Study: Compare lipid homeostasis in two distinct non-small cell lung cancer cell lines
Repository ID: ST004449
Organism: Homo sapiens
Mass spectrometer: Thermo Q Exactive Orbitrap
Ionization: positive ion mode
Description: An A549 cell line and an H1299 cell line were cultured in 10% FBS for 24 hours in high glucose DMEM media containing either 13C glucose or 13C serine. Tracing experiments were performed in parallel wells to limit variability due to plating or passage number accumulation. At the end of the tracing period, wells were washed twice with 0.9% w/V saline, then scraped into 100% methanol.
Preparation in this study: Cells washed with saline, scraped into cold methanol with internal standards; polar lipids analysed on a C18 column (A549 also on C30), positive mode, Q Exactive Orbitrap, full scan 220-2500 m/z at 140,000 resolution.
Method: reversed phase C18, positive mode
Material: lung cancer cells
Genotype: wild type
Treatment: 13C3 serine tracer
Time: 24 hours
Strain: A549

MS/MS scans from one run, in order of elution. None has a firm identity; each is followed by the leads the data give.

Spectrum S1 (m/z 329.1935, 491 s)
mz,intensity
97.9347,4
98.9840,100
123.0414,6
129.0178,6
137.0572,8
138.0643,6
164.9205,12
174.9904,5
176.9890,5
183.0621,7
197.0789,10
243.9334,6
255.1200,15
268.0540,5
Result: Ranked ion formulas (unconfirmed): C15H30NaO6+ (60% of fragment height). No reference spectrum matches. The spectrum may be mixed.

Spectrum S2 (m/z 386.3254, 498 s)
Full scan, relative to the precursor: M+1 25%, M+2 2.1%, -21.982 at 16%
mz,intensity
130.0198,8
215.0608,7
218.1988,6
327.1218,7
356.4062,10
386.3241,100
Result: Ion formula probably C22H44NO4+.

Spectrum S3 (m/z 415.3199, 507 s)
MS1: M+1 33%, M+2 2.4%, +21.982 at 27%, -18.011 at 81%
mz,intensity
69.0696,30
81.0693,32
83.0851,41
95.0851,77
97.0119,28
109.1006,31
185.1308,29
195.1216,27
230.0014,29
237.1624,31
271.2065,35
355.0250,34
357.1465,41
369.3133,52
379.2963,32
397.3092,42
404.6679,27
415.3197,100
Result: The ion is C27H43O3+.
